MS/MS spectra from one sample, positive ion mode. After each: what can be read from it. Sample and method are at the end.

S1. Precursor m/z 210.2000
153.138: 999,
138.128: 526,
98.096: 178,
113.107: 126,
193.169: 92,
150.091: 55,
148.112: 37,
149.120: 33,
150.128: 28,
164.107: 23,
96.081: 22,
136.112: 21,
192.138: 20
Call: No confident formula. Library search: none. Eluted at 68.2 min.

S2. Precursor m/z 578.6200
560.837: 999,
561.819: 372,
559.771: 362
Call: Composition C39H80NO+; not identified further. This scan alone may not settle the call. Eluted at 68.2 min.

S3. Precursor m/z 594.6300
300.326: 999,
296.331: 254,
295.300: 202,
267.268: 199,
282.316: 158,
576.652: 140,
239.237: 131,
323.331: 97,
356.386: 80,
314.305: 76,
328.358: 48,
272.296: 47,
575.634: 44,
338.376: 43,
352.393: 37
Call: Candidate ion formulas, none certain: C38H80N3O+ 0.18. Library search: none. Eluted at 68.2 min.

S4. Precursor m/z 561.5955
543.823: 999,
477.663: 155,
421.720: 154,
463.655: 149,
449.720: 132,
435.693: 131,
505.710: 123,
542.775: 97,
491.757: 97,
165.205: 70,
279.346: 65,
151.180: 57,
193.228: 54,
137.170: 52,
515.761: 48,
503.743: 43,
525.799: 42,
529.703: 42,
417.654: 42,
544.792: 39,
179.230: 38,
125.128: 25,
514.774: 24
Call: Best ion formula, uncertain: C39H77O+. This scan alone may not settle the call. Eluted at 68.3 min.

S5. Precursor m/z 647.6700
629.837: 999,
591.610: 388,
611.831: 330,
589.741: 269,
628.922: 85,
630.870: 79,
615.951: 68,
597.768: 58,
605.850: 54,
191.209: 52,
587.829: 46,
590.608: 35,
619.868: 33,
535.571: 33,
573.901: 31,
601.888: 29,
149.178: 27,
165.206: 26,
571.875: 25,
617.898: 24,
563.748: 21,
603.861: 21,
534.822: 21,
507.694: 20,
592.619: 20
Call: Best ion formula, uncertain: C44H87O2+. This scan alone may not settle the call. Eluted at 68.4 min.

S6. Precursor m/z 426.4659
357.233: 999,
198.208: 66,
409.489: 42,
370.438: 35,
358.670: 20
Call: Best ion formula, uncertain: C28H60NO+. Some main peaks are unassigned, so the spectrum may be mixed. Eluted at 68.4 min.

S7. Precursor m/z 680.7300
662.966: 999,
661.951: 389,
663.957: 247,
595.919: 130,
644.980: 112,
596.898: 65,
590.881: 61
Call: Likely inorganic or metal-containing ion. (p = 0.80). Eluted at 68.4 min.

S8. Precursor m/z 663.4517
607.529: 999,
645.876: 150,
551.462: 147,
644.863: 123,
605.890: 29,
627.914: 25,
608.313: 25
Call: Composition C42H64O4P+; not identified further. This scan alone may not settle the call. Eluted at 68.4 min.

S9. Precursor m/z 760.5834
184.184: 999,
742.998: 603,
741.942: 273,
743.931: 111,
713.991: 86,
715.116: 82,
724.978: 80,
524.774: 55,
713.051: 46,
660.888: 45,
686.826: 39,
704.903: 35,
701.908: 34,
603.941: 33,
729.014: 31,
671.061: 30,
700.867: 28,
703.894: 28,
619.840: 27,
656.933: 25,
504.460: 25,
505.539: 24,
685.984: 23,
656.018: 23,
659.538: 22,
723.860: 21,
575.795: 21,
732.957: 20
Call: Composition C42H83NO8P+; not identified further. Eluted at 68.4 min.

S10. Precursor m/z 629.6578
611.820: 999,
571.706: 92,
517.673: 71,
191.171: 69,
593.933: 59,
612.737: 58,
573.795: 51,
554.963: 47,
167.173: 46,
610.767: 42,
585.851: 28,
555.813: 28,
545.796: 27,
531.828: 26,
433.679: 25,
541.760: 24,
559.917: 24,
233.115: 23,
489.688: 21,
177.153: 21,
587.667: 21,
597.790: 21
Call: Best ion formula, uncertain: C44H85O+. This scan alone may not settle the call. Eluted at 68.6 min.

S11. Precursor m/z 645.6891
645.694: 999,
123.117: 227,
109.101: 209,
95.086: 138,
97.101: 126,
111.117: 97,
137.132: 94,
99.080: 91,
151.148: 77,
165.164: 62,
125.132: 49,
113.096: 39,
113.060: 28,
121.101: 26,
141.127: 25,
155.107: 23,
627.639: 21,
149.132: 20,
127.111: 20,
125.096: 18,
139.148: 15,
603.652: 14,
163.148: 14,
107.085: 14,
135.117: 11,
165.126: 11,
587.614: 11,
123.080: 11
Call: Best ion formula, uncertain: C45H89O+. (p = 0.56). Eluted at 68.6 min.
Annotated peaks: 95.086 C7H11+; 97.101 C7H13+; 99.080 C6H11O+; 107.085 C8H11+; 109.101 C8H13+; 111.117 C8H15+; 113.096 C7H13O+; 121.101 C9H13+; 123.117 C9H15+; 125.096 C8H13O+; 125.132 C9H17+; 127.111 C8H15O+; 135.117 C10H15+; 137.132 C10H17+; 139.148 C10H19+; 141.127 C9H17O+; 149.132 C11H17+; 151.148 C11H19+; 163.148 C12H19+; 165.164 C12H21+; 587.614 C41H79O+; 645.694 precursor

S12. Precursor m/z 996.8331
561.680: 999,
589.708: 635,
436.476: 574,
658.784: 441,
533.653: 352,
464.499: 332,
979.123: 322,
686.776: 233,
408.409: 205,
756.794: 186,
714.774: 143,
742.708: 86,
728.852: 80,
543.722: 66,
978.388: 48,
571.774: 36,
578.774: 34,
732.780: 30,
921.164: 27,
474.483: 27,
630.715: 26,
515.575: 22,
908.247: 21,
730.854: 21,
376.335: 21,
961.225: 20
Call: Best ion formula, uncertain: C59H115NO8P+. This scan alone may not settle the call. Eluted at 68.7 min.

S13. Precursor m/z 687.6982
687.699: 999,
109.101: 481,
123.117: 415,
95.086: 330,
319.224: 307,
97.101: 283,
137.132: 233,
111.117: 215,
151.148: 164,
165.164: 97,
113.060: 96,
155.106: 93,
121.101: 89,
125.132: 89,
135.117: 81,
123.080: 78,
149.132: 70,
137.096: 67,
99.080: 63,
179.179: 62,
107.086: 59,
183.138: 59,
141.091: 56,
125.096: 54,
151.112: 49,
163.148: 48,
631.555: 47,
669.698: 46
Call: Candidate ion formulas, none certain: C47H91O2+ 0.74. The first would be C47H90O2 as [M+H]+. If C47H91O2+: fragment formulas: 183.138 C11H19O2+, 179.179 C13H23+, 165.164 C12H21+, 163.148 C12H19+, 155.106 C9H15O2+, 151.148 C11H19+, 151.112 C10H15O+, 149.132 C11H17+, 141.091 C8H13O2+, 137.132 C10H17+, 137.096 C9H13O+, 135.117 C10H15+, 125.132 C9H17+, 125.096 C8H13O+, 123.117 C9H15+, 123.080 C8H11O+, 121.101 C9H13+, 113.060 C6H9O2+, 111.117 C8H15+, 109.101 C8H13+, 107.086 C8H11+, 99.080 C6H11O+, 97.101 C7H13+, 95.086 C7H11+. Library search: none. Eluted at 68.7 min.

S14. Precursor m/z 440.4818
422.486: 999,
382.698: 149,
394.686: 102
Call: Best ion formula, uncertain: C29H62NO+. Eluted at 68.8 min.

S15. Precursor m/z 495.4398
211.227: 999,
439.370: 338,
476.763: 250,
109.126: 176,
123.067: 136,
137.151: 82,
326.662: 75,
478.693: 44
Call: Composition C31H59O4+; not identified further. This scan alone may not settle the call. Eluted at 68.8 min.

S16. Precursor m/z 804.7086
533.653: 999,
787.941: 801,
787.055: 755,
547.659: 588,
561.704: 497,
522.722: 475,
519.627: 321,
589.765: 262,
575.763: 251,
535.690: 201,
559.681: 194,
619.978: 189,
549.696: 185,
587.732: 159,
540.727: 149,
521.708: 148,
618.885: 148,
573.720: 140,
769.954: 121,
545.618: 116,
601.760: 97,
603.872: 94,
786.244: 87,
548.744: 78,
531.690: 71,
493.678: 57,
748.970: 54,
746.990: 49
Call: Composition C50H94NO6+; not identified further. This scan alone may not settle the call. Eluted at 68.8 min.

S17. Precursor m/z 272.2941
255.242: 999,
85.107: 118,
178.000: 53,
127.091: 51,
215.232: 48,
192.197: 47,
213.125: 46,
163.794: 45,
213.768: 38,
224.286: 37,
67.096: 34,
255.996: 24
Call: Best ion formula, uncertain: C17H38NO+. This scan alone may not settle the call. Some main peaks are unassigned, so the spectrum may be mixed. Eluted at 68.8 min.

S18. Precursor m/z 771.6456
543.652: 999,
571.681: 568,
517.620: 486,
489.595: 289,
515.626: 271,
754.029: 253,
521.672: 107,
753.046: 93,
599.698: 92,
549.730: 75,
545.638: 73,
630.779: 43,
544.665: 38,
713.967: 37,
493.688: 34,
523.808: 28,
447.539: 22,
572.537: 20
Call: Composition C47H88NaO6+; not identified further. This scan alone may not settle the call. Eluted at 68.9 min.

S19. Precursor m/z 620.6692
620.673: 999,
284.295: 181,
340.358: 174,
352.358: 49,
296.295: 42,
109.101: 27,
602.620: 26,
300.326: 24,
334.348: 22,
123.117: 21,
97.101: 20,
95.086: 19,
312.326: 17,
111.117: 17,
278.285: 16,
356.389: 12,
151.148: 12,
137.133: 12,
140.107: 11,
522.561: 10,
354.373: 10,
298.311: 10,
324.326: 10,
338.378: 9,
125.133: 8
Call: Likely formula C42H85NO ([M+H]+, ion C42H86NO+). (p = 0.81). Eluted at 68.9 min.
Chance of each structure for C42H85NO [M+H]+: N-icosyldocosanamide, CCCCCCCCCCCCCCCCCCCCCC(=O)NCCCCCCCCCCCCCCCCCCCC, p=0.11; N-tetracosyloctadecanamide, CCCCCCCCCCCCCCCCCCCCCCCCNC(=O)CCCCCCCCCCCCCCCCC, p=0.11; none of these, p=0.78
Annotated peaks: 95.086 C7H11+; 97.101 C7H13+; 109.101 C8H13+; 111.117 C8H15+; 123.117 C9H15+; 125.133 C9H17+; 137.133 C10H17+; 151.148 C11H19+; 278.285 C19H36N+; 284.295 C18H38NO+; 296.295 C19H38NO+; 298.311 C19H40NO+; 300.326 C19H42NO+; 312.326 C20H42NO+; 324.326 C21H42NO+; 334.348 C23H44N+; 338.378 C23H48N+; 340.358 C22H46NO+; 352.358 C23H46NO+; 354.373 C23H48NO+; 356.389 C23H50NO+; 522.561 C35H72NO+; 620.673 precursor

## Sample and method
Species: Homo sapiens
Mass spectrometer: LTQ Orbitrap Velos
Method: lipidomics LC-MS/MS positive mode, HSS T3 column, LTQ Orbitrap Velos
Time: 36 h
Material: primary human airway epithelial cells
Treatment: icMERS-CoV infection
Title: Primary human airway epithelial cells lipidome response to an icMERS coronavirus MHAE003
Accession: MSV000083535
